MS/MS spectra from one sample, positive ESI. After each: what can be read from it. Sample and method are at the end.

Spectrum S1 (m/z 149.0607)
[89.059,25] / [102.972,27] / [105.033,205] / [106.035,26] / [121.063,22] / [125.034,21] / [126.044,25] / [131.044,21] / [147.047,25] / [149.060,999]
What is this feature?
Small ions: 89.059 C4H9O2+. Eluted at 70 s.

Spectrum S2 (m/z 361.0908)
[137.024,195] C7H5O3+ / [163.038,519] C9H7O3+ / [163.076,404] C10H11O2+ / [181.047,620] / [233.043,439] C12H9O5+ / [255.064,252] C15H11O4+ / [265.049,294] C16H9O4+ / [283.060,999] C16H11O5+ / [325.066,629] / [343.078,133]
What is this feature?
Ion formula probably C18H17O8+. (p = 0.86). Eluted at 115 s.

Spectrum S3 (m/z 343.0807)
[137.022,310] C7H5O3+ / [163.039,121] C9H7O3+ / [163.075,999] C10H11O2+ / [164.082,111] / [181.054,125] / [233.054,78] / [237.058,126] / [265.053,95] / [283.060,455] C16H11O5+ / [325.070,306] C18H13O6+
What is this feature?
Ion formula probably C18H15O7+. This scan alone may not settle the call. (p = 0.81). Eluted at 116 s.

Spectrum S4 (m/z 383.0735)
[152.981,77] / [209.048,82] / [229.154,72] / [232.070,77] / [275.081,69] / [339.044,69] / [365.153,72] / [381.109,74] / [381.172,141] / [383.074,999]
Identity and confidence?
Ion formula probably C18H16NaO8+. This ion alone may not settle the call. Eluted at 116 s.

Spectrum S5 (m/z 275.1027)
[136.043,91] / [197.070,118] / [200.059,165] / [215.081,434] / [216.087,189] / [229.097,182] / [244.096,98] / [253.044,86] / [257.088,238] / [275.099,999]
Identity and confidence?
Precursor loses CH2O2 to 229.097, C2H4O2 to 215.081. Eluted at 138 s.

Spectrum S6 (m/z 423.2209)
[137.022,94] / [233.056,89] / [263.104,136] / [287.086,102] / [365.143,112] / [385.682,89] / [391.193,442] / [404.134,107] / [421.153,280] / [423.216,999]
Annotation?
Precursor loses CH4O to 391.193. Eluted at 143 s.

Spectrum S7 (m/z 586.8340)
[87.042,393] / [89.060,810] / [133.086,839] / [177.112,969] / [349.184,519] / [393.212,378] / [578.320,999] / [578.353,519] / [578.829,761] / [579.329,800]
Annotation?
Small ions: 133.086 C6H13O3+, 89.060 C4H9O2+. Eluted at 190 s.

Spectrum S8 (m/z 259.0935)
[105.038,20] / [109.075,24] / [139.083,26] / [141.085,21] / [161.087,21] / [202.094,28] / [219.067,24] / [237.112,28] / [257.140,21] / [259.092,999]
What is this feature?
Ion formula probably C13H16NaO4+. This ion alone may not settle the call. Eluted at 208 s.

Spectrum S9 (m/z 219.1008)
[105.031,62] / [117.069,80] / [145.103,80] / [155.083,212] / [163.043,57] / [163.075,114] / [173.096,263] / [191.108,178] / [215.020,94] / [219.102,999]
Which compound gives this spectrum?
Ion formula C13H15O3+; adduct and structure open. Eluted at 208 s.

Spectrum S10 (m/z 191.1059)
[86.049,56] / [116.061,47] / [117.070,303] C9H9+ / [131.086,54] C10H11+ / [132.089,45] / [145.101,538] C11H13+ / [146.106,91] / [163.056,71] / [163.077,216] / [191.105,999] C12H15O2+ precursor
Identity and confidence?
Likely formula C12H14O2 ([M+H]+, ion C12H15O2+). This scan alone may not settle the call. (p = 0.75). Eluted at 208 s.

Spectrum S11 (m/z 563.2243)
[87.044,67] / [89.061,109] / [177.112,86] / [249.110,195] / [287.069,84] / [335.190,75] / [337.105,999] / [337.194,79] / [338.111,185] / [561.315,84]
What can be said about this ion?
Ranked ion formulas (unconfirmed): C30H36NaO9+ (66% of fragment height). Small ions: 89.061 C4H9O2+, 87.044 C4H7O2+. Eluted at 212 s.

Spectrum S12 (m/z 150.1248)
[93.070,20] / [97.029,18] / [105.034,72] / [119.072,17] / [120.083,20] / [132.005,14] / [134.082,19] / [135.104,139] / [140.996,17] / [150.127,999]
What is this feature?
Not annotated. Eluted at 246 s.

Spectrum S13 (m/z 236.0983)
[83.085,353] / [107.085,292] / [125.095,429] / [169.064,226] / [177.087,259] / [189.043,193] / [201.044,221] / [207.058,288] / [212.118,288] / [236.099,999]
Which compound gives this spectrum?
Small ions: 83.085 C6H11+. Eluted at 252 s.

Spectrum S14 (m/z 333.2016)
[105.032,68] / [149.059,999] C9H9O2+ / [150.063,226] / [232.225,61] / [245.093,97] / [268.204,64] / [279.114,63] / [314.127,63] / [331.209,70] / [333.199,279]
What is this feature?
Ion formula probably C18H30NaO4+. This ion alone may not settle the call. (p = 0.76). Eluted at 264 s.

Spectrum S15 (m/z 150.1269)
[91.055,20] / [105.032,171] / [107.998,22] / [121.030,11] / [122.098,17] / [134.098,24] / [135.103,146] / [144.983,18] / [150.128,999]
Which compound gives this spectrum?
Ion formula probably C10H16N+. This scan alone may not settle the call. Eluted at 291 s.

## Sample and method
Organism or sample type: Homo sapiens
Mass spectrometer: maXis
Material: feces
Title: Danone fermentation study
Accession: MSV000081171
